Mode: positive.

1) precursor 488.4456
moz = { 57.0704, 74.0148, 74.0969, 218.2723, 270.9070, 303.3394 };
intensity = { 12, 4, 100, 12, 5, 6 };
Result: Tentative composition C32H58NO2+. Confidence 0.66. Elutes at 778 s.
Assigned peaks: 74.0969 = C4H12N+; 57.0704 = C4H9+

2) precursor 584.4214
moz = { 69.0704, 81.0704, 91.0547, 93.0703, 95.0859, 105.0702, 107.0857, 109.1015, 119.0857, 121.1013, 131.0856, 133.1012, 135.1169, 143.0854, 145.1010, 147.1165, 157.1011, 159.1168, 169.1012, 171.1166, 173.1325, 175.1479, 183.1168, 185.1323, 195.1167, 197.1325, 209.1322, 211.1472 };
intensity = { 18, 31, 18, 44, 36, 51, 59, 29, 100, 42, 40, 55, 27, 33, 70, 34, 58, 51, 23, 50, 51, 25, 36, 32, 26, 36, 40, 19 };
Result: Low-mass fragments fit 173.1325 C13H17+, 169.1012 C13H13+, 159.1168 C12H15+, 157.1011 C12H13+, 145.1010 C11H13+, 143.0854 C11H11+, 135.1169 C10H15+, 133.1012 C10H13+, 131.0856 C10H11+, 121.1013 C9H13+, 119.0857 C9H11+, 109.1015 C8H13+, 107.0857 C8H11+, 105.0702 C8H9+, 95.0859 C7H11+, 93.0703 C7H9+, 91.0547 C7H7+, 81.0704 C6H9+, 69.0704 C5H9+. Elutes at 782 s.

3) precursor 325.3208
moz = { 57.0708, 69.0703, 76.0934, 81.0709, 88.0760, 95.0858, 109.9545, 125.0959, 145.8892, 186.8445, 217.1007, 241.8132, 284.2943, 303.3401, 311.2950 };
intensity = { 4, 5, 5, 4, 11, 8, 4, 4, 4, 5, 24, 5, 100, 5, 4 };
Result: Tentative composition C20H41N2O+. Elutes at 784 s.

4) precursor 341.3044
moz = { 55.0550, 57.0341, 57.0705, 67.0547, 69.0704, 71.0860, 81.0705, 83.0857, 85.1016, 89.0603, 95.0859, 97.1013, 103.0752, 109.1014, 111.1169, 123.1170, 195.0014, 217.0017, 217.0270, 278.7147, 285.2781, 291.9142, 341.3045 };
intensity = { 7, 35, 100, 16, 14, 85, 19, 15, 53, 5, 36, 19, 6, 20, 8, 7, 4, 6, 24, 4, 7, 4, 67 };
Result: A weak lead: MG 18:0, C21H42O4, [M+H-H2O]+. Confidence 0.54. Elutes at 786 s.
Assigned peaks: 341.3045 = C21H41O3+ precursor; 123.1170 = C9H15+; 111.1169 = C8H15+; 109.1014 = C8H13+; 103.0752 = C5H11O2+; 97.1013 = C7H13+; 95.0859 = C7H11+; 85.1016 = C6H13+; 83.0857 = C6H11+; 81.0705 = C6H9+; 71.0860 = C5H11+; 69.0704 = C5H9+; 67.0547 = C5H7+; 57.0705 = C4H9+; 57.0341 = C3H5O+; 55.0550 = C4H7+

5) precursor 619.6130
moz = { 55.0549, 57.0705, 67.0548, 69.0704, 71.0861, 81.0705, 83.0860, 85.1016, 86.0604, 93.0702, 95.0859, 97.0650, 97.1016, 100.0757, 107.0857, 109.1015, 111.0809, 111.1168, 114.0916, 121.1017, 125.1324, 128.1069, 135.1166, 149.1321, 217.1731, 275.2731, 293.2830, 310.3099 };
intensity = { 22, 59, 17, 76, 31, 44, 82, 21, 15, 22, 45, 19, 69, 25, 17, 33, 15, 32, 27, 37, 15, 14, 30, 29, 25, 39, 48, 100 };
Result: Ion formula C40H79N2O2+; adduct and structure open. Confidence 0.95. Elutes at 787 s.
Assigned peaks: 275.2731 = C20H35+; 149.1321 = C11H17+; 135.1166 = C10H15+; 128.1069 = C7H14NO+; 125.1324 = C9H17+; 121.1017 = C9H13+; 114.0916 = C6H12NO+; 111.1168 = C8H15+; 111.0809 = C7H11O+; 109.1015 = C8H13+; 107.0857 = C8H11+; 100.0757 = C5H10NO+; 97.1016 = C7H13+; 97.0650 = C6H9O+; 95.0859 = C7H11+; 93.0702 = C7H9+; 86.0604 = C4H8NO+; 85.1016 = C6H13+; 83.0860 = C6H11+; 81.0705 = C6H9+; 71.0861 = C5H11+; 69.0704 = C5H9+; 67.0548 = C5H7+; 57.0705 = C4H9+; 55.0549 = C4H7+

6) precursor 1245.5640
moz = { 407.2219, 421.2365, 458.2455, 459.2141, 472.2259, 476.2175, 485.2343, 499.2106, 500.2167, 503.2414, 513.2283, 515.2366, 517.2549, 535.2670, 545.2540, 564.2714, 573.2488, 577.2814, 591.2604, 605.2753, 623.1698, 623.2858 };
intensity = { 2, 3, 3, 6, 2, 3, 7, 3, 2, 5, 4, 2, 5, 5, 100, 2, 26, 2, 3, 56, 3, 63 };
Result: Tentative composition C72H77N8O12+. Some main peaks are unassigned, so the spectrum may be mixed. Elutes at 788 s.

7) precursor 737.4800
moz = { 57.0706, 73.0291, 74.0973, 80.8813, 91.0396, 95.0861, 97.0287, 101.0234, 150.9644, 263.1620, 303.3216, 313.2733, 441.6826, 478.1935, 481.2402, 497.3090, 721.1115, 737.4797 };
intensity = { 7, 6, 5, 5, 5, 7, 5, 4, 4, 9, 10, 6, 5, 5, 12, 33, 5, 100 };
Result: Low-mass fragments fit 101.0234 C4H5O3+, 97.0287 C5H5O2+, 95.0861 C7H11+, 91.0396 C3H7O3+. Elutes at 793 s.

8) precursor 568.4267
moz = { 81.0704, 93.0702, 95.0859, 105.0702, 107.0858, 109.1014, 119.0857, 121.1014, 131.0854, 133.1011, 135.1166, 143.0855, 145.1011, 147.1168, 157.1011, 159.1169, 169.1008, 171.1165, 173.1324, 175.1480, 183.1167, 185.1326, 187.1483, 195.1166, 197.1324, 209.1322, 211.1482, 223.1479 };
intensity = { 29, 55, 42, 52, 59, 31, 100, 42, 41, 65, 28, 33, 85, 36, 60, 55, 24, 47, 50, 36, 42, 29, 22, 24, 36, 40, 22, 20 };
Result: Low-mass fragments fit 173.1324 C13H17+, 159.1169 C12H15+, 157.1011 C12H13+, 147.1168 C11H15+, 145.1011 C11H13+, 143.0855 C11H11+, 135.1166 C10H15+, 133.1011 C10H13+, 131.0854 C10H11+, 121.1014 C9H13+, 119.0857 C9H11+, 109.1014 C8H13+, 107.0858 C8H11+, 105.0702 C8H9+, 95.0859 C7H11+, 93.0702 C7H9+, 81.0704 C6H9+. Elutes at 818 s.

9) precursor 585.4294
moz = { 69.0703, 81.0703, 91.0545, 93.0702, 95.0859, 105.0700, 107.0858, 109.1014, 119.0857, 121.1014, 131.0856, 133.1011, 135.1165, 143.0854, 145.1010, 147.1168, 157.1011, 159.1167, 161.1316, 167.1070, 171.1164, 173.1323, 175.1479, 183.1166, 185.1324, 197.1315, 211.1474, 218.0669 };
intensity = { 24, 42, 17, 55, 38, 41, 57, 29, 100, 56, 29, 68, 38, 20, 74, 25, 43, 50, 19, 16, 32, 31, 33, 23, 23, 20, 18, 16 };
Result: Likely Antheraxanthin, CC(C=CC=C(C)C=CC1=C(C)CC(O)CC1(C)C)=CC=CC=C(C)C=CC=C(C)C=CC12OC1(C)CC(O)CC2(C)C or a close isomer (C40H56O3, [M+H]+). Class: Prenol lipids. Confidence 0.83. Elutes at 820 s.
Structure candidates for C40H56O3 [M+H]+, most likely first: Antheraxanthin, CC(C=CC=C(C)C=CC1=C(C)CC(O)CC1(C)C)=CC=CC=C(C)C=CC=C(C)C=CC12OC1(C)CC(O)CC2(C)C 46%; Flavoxanthin, CC(C=CC=C(C)C=CC1C(C)=CC(O)CC1(C)C)=CC=CC=C(C)C=CC=C(C)C1C=C2C(C)(C)CC(O)CC2(C)O1 14%; CC(C=CC=C(C)C=CC1C(C)=CC(O)CC1(C)C)=CC=CC=C(C)C=CC=C(C)C=CC1(O)C(C)=CC(O)CC1(C)C 7%; something else 33%
Assigned peaks: 185.1324 = C14H17+; 183.1166 = C14H15+; 175.1479 = C13H19+; 173.1323 = C13H17+; 171.1164 = C13H15+; 167.1070 = C10H15O2+; 159.1167 = C12H15+; 157.1011 = C12H13+; 147.1168 = C11H15+; 145.1010 = C11H13+; 143.0854 = C11H11+; 135.1165 = C10H15+; 133.1011 = C10H13+; 131.0856 = C10H11+; 121.1014 = C9H13+; 119.0857 = C9H11+; 109.1014 = C8H13+; 107.0858 = C8H11+; 105.0700 = C8H9+; 95.0859 = C7H11+; 93.0702 = C7H9+; 91.0545 = C7H7+; 81.0703 = C6H9+; 69.0703 = C5H9+

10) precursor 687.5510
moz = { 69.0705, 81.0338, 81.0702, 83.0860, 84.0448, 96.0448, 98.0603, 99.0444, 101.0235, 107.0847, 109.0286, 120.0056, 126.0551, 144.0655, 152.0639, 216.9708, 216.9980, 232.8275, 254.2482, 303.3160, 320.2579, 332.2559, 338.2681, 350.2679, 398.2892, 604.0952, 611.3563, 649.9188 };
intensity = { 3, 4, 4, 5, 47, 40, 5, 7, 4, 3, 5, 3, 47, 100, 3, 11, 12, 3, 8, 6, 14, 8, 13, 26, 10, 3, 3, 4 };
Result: Likely formula C38H74N2O8 ([M+H]+, ion C38H75N2O8+). Confidence 0.80. Elutes at 822 s.
Structure candidates for C38H74N2O8 [M+H]+, most likely first: CC(C)CCCCCCCCCCC(O)CC(=O)NC1C(O)OC(CO)C(O)C1NC(=O)CC(O)CCCCCCCCCCC(C)C (in silico) 6%; CCCCCCCCCCCCCC(O)CC(=O)NC1C(O)OC(CO)C(O)C1NC(=O)CC(O)CCCCCCCCCCCCC (in silico) 5%; something else 89%
Assigned peaks: 254.2482 = C16H32NO+; 216.9980 = C7H5O8+; 144.0655 = C6H10NO3+; 126.0551 = C6H8NO2+; 109.0286 = C6H5O2+; 101.0235 = C4H5O3+; 99.0444 = C5H7O2+; 98.0603 = C5H8NO+; 96.0448 = C5H6NO+; 84.0448 = C4H6NO+; 83.0860 = C6H11+

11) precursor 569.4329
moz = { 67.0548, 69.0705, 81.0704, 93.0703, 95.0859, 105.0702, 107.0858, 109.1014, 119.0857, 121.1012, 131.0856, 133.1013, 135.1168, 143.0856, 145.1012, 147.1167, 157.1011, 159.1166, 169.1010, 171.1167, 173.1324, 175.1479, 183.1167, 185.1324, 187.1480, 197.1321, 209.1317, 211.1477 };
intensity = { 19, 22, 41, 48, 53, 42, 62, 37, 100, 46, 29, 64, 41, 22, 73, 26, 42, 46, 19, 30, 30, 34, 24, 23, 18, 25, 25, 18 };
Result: Tentatively Zeaxanthin, CC(C=CC=C(C)C=CC1=C(C)CC(O)CC1(C)C)=CC=CC=C(C)C=CC=C(C)C=CC1=C(C)CC(O)CC1(C)C or a related isomer (C40H56O2, [M+H]+). Class: Prenol lipids. A better scan would help confirm this. Confidence 0.59. Elutes at 824 s.
Structure candidates for C40H56O2 [M+H]+, most likely first: Zeaxanthin, CC(C=CC=C(C)C=CC1=C(C)CC(O)CC1(C)C)=CC=CC=C(C)C=CC=C(C)C=CC1=C(C)CC(O)CC1(C)C 41%; something else 59%
Assigned peaks: 211.1477 = C16H19+; 197.1321 = C15H17+; 187.1480 = C14H19+; 185.1324 = C14H17+; 183.1167 = C14H15+; 175.1479 = C13H19+; 173.1324 = C13H17+; 171.1167 = C13H15+; 169.1010 = C13H13+; 159.1166 = C12H15+; 157.1011 = C12H13+; 147.1167 = C11H15+; 145.1012 = C11H13+; 143.0856 = C11H11+; 135.1168 = C10H15+; 133.1013 = C10H13+; 131.0856 = C10H11+; 121.1012 = C9H13+; 119.0857 = C9H11+; 109.1014 = C8H13+; 107.0858 = C8H11+; 105.0702 = C8H9+; 95.0859 = C7H11+; 93.0703 = C7H9+; 81.0704 = C6H9+; 69.0705 = C5H9+; 67.0548 = C5H7+

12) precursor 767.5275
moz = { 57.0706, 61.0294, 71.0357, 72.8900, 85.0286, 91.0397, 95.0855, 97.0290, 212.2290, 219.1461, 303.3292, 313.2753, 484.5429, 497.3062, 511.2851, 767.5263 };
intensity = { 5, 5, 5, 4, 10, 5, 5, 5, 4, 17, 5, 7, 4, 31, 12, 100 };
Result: Low-mass fragments fit 97.0290 C5H5O2+, 95.0855 C7H11+, 85.0286 C4H5O2+. Elutes at 825 s.

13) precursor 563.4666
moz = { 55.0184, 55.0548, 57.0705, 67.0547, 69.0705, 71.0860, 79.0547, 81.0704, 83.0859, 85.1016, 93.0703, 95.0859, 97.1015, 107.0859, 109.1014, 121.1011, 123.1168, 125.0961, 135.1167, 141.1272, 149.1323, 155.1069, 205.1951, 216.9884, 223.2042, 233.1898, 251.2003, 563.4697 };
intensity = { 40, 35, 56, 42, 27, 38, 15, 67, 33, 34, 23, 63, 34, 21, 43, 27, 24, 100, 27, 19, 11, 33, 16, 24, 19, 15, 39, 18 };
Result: Tentative composition C35H63O5+. Elutes at 833 s.
Assigned peaks: 563.4697 = C35H63O5+ precursor; 251.2003 = C16H27O2+; 233.1898 = C16H25O+; 205.1951 = C15H25+; 155.1069 = C9H15O2+; 149.1323 = C11H17+; 141.1272 = C9H17O+; 135.1167 = C10H15+; 125.0961 = C8H13O+; 123.1168 = C9H15+; 121.1011 = C9H13+; 109.1014 = C8H13+; 107.0859 = C8H11+; 97.1015 = C7H13+; 95.0859 = C7H11+; 93.0703 = C7H9+; 85.1016 = C6H13+; 83.0859 = C6H11+; 81.0704 = C6H9+; 79.0547 = C6H7+; 71.0860 = C5H11+; 69.0705 = C5H9+; 67.0547 = C5H7+; 57.0705 = C4H9+; 55.0548 = C4H7+; 55.0184 = C3H3O+

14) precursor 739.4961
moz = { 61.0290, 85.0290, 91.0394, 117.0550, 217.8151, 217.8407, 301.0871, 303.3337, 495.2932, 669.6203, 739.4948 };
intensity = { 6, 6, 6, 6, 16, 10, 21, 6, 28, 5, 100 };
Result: Low-mass fragments fit 117.0550 C5H9O3+, 91.0394 C3H7O3+, 85.0290 C4H5O2+. Elutes at 833 s.

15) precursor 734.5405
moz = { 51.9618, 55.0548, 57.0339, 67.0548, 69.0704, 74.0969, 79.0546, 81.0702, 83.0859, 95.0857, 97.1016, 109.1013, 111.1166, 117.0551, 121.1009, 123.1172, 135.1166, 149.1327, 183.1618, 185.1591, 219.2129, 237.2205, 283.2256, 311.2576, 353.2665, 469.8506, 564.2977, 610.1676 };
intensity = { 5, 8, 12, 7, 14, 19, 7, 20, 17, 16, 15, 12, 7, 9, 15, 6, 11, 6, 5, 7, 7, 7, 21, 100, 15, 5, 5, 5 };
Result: Low-mass fragments fit 149.1327 C11H17+, 135.1166 C10H15+, 123.1172 C9H15+, 117.0551 C5H9O3+, 111.1166 C8H15+, 109.1013 C8H13+, 97.1016 C7H13+, 95.0857 C7H11+, 83.0859 C6H11+, 81.0702 C6H9+, 79.0546 C6H7+, 74.0969 C4H12N+, 69.0704 C5H9+, 67.0548 C5H7+, 57.0339 C3H5O+, 55.0548 C4H7+. Elutes at 834 s.

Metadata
Sample origin: Synechococcus elongatus
Instrument: Q Exactive HF
Preparation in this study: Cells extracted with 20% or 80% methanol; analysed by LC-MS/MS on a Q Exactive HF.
This injection: extract: 80% methanol; strain: PCC 7942; genotype: cutA knockout
Dataset: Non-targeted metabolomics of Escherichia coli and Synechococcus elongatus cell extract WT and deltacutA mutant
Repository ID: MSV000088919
